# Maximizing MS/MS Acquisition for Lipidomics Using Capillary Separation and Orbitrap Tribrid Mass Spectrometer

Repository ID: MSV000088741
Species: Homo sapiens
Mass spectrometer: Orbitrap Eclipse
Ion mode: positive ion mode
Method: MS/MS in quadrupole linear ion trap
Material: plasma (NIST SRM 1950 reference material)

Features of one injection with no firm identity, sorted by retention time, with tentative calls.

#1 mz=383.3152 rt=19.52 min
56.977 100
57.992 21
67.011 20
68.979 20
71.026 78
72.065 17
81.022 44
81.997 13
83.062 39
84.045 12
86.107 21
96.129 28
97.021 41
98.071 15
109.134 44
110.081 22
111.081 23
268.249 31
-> The ion is C23H43O4+. This scan alone may not settle the call. Much of the strong signal is not assigned to this ion.

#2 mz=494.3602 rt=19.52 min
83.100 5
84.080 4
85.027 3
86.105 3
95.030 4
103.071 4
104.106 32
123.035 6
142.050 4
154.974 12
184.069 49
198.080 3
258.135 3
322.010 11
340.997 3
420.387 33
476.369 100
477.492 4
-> Tentative composition C25H53NO6P+.

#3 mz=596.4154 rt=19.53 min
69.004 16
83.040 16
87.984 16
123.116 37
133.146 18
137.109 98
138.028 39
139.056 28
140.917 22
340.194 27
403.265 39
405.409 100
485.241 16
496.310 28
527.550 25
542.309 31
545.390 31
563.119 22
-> The ion is C33H58NO8+. This scan alone may not settle the call. Much of the strong signal is not assigned to this ion.

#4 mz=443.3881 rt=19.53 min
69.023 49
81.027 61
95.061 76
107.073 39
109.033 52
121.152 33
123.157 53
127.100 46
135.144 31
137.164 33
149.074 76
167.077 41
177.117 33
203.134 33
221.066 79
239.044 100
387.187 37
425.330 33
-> Tentative composition C30H51O2+. Much of the strong signal is not assigned to this ion.

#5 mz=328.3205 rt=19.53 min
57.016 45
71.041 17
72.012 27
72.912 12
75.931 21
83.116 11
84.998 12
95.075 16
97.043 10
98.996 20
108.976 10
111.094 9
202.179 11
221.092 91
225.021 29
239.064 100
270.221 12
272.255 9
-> Tentative composition C20H42NO2+.

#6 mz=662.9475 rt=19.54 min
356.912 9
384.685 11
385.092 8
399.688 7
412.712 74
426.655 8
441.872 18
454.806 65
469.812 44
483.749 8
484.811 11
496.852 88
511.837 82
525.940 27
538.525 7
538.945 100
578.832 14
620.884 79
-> Reads as inorganic or metal-containing ion.

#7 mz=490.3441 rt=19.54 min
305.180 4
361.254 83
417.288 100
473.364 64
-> Tentative composition C29H49NO3P+. This scan alone may not settle the call.

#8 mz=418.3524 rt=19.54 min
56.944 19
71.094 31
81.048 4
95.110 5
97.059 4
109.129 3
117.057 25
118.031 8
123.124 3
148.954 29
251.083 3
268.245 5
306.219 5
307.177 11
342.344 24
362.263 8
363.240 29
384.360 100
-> The ion is C23H48NO5+. This scan alone may not settle the call. Much of the strong signal is not assigned to this ion.

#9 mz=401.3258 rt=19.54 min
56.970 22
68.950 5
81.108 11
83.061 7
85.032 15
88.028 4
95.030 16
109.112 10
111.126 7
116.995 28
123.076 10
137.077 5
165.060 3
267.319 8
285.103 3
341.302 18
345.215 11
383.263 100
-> The ion is C23H45O5+. This scan alone may not settle the call. Much of the strong signal is not assigned to this ion.

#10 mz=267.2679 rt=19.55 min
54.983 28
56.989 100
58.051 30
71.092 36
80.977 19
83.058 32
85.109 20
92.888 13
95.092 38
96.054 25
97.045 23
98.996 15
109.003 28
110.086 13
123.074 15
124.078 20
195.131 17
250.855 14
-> Tentative composition C18H35O+. This scan alone may not settle the call. Much of the strong signal is not assigned to this ion.

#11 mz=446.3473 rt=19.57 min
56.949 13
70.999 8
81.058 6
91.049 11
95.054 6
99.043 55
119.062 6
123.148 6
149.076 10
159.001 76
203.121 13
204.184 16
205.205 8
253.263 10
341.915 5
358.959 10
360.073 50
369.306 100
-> The ion is C24H48NO6+. This scan alone may not settle the call. Much of the strong signal is not assigned to this ion.

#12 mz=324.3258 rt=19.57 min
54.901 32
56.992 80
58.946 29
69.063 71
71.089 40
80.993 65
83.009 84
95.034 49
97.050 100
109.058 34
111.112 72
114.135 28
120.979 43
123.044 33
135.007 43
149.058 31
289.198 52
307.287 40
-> No confident match or formula.

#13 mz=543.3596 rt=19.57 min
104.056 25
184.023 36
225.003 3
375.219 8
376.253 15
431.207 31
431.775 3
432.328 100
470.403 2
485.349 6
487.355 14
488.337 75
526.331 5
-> Tentative composition C33H52O4P+. This scan alone may not settle the call. Much of the strong signal is not assigned to this ion.

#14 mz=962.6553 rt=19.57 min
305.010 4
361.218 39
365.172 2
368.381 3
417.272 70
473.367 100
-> Tentative composition C58H94NO6P2+. Another ion of the same compound would help confirm this.

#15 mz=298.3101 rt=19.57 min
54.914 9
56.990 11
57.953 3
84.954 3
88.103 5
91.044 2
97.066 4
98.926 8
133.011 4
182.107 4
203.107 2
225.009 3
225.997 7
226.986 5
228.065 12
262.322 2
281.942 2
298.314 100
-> Unassigned.

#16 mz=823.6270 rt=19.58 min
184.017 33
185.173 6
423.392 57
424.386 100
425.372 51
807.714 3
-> Tentative composition C46H88NaO10+. This scan alone may not settle the call.

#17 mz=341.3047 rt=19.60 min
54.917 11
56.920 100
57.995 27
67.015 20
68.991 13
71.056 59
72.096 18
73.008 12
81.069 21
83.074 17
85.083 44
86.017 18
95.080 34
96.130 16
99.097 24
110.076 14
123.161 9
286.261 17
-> Tentative composition C21H41O3+. This scan alone may not settle the call. Much of the strong signal is not assigned to this ion.

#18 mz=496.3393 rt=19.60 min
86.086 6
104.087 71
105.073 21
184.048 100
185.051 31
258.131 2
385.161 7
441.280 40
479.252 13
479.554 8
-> Tentative composition C24H51NO7P+. This scan alone may not settle the call. Much of the strong signal is not assigned to this ion.

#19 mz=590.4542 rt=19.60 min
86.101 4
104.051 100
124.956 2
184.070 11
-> Tentative composition C32H65NO6P+. This scan alone may not settle the call. Much of the strong signal is not assigned to this ion.

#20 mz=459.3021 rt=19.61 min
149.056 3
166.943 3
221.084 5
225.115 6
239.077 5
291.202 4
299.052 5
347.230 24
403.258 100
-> Tentative composition C28H44O3P+. This scan alone may not settle the call.

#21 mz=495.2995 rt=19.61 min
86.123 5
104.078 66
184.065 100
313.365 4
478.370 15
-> Tentative composition C29H45NaO3P+. Another ion of the same compound would help confirm this.

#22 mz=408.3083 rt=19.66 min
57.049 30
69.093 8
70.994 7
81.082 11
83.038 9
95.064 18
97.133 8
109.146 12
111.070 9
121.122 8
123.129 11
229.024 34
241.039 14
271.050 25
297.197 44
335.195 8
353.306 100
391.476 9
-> Tentative composition C22H43NNaO4+. Another ion of the same compound would help confirm this. Much of the strong signal is not assigned to this ion.

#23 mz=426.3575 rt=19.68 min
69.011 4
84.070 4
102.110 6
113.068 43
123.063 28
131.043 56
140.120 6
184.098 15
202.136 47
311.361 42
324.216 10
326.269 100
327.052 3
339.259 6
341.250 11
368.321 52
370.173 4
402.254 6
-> Tentative composition C25H48NO4+.

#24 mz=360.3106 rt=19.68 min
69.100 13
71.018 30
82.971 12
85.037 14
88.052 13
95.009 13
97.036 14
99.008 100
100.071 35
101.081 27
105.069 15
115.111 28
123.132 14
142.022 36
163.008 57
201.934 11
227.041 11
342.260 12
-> Tentative composition C20H42NO4+.

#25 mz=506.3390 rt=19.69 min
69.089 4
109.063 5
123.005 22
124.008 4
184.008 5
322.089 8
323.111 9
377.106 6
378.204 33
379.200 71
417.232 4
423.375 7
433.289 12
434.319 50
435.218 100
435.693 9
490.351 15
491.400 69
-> Tentative composition C29H49NO4P+. This scan alone may not settle the call. Much of the strong signal is not assigned to this ion.
